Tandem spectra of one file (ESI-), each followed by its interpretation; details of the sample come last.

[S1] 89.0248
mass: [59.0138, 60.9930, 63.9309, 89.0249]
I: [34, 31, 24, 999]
Losses from the precursor: C2H4 to 60.9930, CH2O to 59.0138. Likely formula C3H6O3 ([M-H]-, ion C3H5O3-). This scan alone may not settle the call. Estimated probability 0.83. RT = 11.8 min Energy setting: 40.
Structure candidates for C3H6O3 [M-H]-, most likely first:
- 3-hydroxypropionic acid, O=C(O)CCO: 0.44
- Dihydroxyacetone, O=C(CO)CO: 0.12
- oxetane-2,2-diol, OC1(O)CCO1: 0.03
- other: 0.41

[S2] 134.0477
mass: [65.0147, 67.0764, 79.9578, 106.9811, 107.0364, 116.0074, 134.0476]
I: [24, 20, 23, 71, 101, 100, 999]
Losses from the precursor: HCN to 107.0364. Main product ions: 107.0364 C4H3N4-, 65.0147 C3HN2-. The ion is C5H4N5-. RT = 11.7 min Energy setting: 40.

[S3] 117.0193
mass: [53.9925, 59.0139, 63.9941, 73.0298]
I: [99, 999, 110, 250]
Assigned ions: 73.0298 C3H5O2-, 59.0139 C2H3O2-. Likely formula C4H6O4 ([M-H]-, ion C4H5O4-). Estimated probability 0.86. The spectrum may be mixed. RT = 10.9 min Energy setting: 40.
Structure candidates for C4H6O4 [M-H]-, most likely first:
- 4,5-dihydroxyoxolan-2-one, O=C1CC(O)C(O)O1: 0.12
- 3-hydroxyoxetane-3-carboxylic acid, O=C(O)C1(O)COC1: 0.05
- 2-(2-hydroxyoxiran-2-yl)acetic acid, O=C(O)CC1(O)CO1: 0.04
- other: 0.79

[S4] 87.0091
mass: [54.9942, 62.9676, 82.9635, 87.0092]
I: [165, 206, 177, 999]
Ion formula probably C3H3O3-. May be an in-source fragment. RT = 11.7 min Energy setting: 40.

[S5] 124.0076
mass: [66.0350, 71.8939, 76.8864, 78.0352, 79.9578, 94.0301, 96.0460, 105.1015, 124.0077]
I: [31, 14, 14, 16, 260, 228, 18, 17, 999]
Likely Taurine, NCCS(=O)(=O)O or a close isomer (C2H7NO3S, [M-H]-). Class: Organic sulfonic acids and derivatives. Estimated probability 0.78. The spectrum may be mixed. RT = 11.6 min Energy setting: 40.
Structure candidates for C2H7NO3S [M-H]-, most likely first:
- Taurine, NCCS(=O)(=O)O: 0.43
- dimethylsulfamic acid, CN(C)S(=O)(=O)O: 0.05
- other: 0.52

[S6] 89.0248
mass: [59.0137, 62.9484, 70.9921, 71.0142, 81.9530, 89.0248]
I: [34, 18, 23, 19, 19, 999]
Losses from the precursor: H2O to 71.0142, CH2O to 59.0137. Fragments: 71.0142 C3H3O2-, 59.0137 C2H3O2-. Ion formula probably C3H5O3-. RT = 11.7 min Energy setting: 40.

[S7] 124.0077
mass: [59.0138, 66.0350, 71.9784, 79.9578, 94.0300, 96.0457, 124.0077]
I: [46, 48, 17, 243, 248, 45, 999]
The ion is C2H6NO3S-. The spectrum may be mixed. RT = 11.4 min Energy setting: 40.

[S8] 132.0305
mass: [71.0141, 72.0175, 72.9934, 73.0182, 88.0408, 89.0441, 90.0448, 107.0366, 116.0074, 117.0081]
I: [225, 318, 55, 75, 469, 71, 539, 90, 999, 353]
Losses from the precursor: CO2 to 88.0408. Fragment formulas: 88.0408 C3H6NO2-, 72.9934 C2HO3-, 71.0141 C3H3O2-. The ion is C4H6NO4-. Much of the strong signal is not assigned to this ion. RT = 11.4 min Energy setting: 40.

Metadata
Sample origin: Mus musculus
Mass spectrometer: Thermo Q Exactive Plus Orbitrap
Study design: Bone marrow-derived macrophages from wild-type and ApoE-knockout mice were profiled by HILIC LC-MS metabolomics to test how ApoE affects mitochondrial and central carbon metabolism. Wild-type cells were also stimulated with IL-4.
Material: bone marrow-derived macrophages
Genotype: wild type
Treatment: IL-4
Dose: 20 ng/mL
Time: 16 hours
Dataset: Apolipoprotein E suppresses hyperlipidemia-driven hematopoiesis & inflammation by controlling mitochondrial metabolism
